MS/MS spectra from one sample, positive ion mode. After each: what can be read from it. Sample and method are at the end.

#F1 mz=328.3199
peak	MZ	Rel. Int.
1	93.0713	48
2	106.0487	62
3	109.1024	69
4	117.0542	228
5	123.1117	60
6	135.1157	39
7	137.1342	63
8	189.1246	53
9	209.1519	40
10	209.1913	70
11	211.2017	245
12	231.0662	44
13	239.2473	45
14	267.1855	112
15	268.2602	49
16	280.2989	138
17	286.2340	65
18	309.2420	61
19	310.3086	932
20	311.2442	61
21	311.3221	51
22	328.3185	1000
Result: Likely formula C20H41NO2 ([M+H]+, ion C20H42NO2+). Estimated probability 0.74. RT = 370 s.
Assigned peaks: 328.3185 = precursor; 310.3086 = C20H40NO+ (loss of H2O); 280.2989 = C19H38N+ (loss of CH4O2); 135.1157 = C10H15+
Ranked candidates for C20H41NO2 [M+H]+: N,N-Dimethylsphingosine, CCCCCCCCCCCCCC=CC(O)C(CO)N(C)C (12%); 6-(tetradecylamino)hexanoic acid, CCCCCCCCCCCCCCNCCCCCC(=O)O (5%); 2-aminoicosanoic acid, CCCCCCCCCCCCCCCCCCC(N)C(=O)O (4%); other (79%)

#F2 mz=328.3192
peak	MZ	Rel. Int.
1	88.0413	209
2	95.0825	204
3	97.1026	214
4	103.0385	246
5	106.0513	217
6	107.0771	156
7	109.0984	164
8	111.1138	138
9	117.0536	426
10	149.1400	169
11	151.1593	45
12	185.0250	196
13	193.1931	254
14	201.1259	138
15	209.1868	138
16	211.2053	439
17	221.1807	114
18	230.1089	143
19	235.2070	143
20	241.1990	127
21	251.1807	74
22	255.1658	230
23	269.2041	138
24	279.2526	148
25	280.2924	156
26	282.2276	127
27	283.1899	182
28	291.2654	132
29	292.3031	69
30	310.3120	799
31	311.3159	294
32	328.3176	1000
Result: The ion is C20H42NO2+. Some main peaks are unassigned, so the spectrum may be mixed. RT = 372 s

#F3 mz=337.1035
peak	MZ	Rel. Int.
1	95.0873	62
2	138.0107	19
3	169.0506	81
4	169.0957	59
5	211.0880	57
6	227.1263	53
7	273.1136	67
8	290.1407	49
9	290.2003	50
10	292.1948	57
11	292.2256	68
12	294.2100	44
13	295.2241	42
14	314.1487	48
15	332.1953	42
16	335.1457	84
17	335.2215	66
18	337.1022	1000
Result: The ion is C18H18NaO5+. This ion alone may not settle the call. RT = 373 s

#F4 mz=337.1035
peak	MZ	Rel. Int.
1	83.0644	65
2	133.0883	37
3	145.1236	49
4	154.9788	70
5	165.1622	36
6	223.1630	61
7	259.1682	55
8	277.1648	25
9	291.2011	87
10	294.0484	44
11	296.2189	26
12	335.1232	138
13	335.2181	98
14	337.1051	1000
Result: Ion formula probably C18H18NaO5+. This ion alone may not settle the call. RT = 374 s

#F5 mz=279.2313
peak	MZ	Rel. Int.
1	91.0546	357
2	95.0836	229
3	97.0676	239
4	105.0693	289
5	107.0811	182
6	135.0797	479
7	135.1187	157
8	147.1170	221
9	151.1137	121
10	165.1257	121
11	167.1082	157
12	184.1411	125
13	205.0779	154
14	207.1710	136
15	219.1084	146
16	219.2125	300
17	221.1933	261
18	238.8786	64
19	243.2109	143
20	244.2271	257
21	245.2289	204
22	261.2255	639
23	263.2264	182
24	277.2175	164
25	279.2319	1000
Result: Likely formula C18H30O2 ([M+H]+, ion C18H31O2+). RT = 374 s

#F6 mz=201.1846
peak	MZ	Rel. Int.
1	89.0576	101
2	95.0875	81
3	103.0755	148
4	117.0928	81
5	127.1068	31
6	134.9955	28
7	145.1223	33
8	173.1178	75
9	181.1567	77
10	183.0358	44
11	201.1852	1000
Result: The ion is C12H25O2+. A better scan would help confirm this. RT = 376 s

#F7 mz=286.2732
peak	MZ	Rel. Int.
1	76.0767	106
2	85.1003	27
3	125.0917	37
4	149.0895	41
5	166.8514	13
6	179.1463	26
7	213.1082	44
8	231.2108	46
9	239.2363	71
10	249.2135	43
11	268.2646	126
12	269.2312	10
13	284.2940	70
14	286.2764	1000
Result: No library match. Tentative formulas, best first: C17H36NO2+ 0.88. If right, neutral C17H35NO2, [M+H]+. Assuming C17H36NO2+: fragments: 268.2646 C17H34NO+, 239.2363 C16H31O+, 85.1003 C6H13+, 76.0767 C3H10NO+. RT = 376 s

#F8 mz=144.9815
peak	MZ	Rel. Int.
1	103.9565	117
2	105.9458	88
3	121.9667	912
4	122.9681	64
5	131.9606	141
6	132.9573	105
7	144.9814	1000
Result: Reads as inorganic or metal-containing ion. Estimated probability 0.80. RT = 377 s

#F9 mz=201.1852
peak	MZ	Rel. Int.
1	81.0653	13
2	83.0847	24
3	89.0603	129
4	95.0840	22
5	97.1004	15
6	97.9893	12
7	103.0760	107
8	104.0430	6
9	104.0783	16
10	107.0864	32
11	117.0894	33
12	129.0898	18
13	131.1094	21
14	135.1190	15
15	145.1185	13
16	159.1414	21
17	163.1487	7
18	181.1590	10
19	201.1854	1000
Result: [M+H]+ of C12H24O2; probably Dodecanoic acid, CCCCCCCCCCCC(=O)O or a near isomer. Estimated probability 0.73. RT = 379 s.
Assigned peaks: 201.1854 = precursor; 129.0898 = C7H13O2+ (loss of C5H12); 107.0864 = C8H11+ (loss of C4H14O2); 103.0760 = C5H11O2+ (loss of C7H14); 97.1004 = C7H13+; 95.0840 = C7H11+; 83.0847 = C6H11+
Ranked candidates for C12H24O2 [M+H]+: Dodecanoic acid, CCCCCCCCCCCC(=O)O (73%); other (27%)

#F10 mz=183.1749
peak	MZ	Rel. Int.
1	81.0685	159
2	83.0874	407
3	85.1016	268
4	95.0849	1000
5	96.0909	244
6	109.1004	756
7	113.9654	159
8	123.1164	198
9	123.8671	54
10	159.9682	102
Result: Tentatively Dodecanoic acid, CCCCCCCCCCCC(=O)O or a related isomer (C12H24O2, [M+H-H2O]+). Estimated probability 0.62. RT = 379 s.
Assigned peaks: 123.1164 = C9H15+ (loss of C3H8O); 109.1004 = C8H13+ (loss of C4H10O); 95.0849 = C7H11+ (loss of C5H12O); 85.1016 = C6H13+ (loss of C6H10O); 81.0685 = C6H9+
Ranked candidates for C12H24O2 [M+H-H2O]+: Dodecanoic acid, CCCCCCCCCCCC(=O)O (62%); other (38%)

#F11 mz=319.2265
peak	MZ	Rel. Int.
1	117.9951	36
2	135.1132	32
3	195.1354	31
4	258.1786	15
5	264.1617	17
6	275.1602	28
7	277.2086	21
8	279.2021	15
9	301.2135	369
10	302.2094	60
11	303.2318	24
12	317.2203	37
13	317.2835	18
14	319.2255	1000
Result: Likely formula C20H30O3 ([M+H]+, ion C20H31O3+). Estimated probability 0.73. RT = 380 s.
Assigned peaks: 319.2255 = precursor; 301.2135 = C20H29O2+ (loss of H2O)

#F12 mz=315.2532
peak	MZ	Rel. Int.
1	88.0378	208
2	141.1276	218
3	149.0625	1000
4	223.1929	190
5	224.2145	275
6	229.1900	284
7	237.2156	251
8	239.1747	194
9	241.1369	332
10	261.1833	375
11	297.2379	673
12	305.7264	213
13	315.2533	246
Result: The ion is C18H35O4+. A better scan would help confirm this. Some main peaks are unassigned, so the spectrum may be mixed. RT = 380 s

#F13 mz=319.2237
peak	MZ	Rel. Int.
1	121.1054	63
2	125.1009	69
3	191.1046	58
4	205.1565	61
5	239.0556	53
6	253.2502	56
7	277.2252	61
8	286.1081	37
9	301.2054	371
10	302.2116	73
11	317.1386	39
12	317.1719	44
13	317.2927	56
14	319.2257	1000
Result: The ion is C18H32NaO3+. This ion alone may not settle the call. RT = 381 s

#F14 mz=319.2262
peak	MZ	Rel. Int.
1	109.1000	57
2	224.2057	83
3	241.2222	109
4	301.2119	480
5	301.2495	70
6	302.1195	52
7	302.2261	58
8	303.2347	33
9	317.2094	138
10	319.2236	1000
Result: Ion formula probably C20H31O3+. A better scan would help confirm this. RT = 382 s

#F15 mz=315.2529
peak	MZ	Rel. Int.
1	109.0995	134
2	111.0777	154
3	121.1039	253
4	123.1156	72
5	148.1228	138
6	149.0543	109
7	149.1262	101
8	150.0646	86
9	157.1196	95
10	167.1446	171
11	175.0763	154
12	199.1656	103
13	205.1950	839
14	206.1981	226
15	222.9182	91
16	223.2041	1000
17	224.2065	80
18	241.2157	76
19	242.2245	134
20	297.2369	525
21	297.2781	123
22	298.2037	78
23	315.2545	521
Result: The ion is C18H35O4+. A better scan would help confirm this. RT = 382 s

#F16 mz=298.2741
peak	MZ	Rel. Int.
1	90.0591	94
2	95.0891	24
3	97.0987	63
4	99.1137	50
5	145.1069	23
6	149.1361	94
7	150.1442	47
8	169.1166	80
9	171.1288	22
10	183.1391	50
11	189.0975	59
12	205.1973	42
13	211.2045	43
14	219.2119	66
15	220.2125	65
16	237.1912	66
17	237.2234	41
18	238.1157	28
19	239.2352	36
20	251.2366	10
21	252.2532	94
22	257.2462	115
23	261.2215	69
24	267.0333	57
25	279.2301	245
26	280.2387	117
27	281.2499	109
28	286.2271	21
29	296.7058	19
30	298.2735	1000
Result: The ion is C18H36NO2+. RT = 382 s

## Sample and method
Sample origin: Homo sapiens
Instrument: maXis
Preparation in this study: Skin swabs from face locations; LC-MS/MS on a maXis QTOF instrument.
This injection: time: day 14, 24 hours after use; material: facial skin swab; treatment: Colgate facial cleanser
Data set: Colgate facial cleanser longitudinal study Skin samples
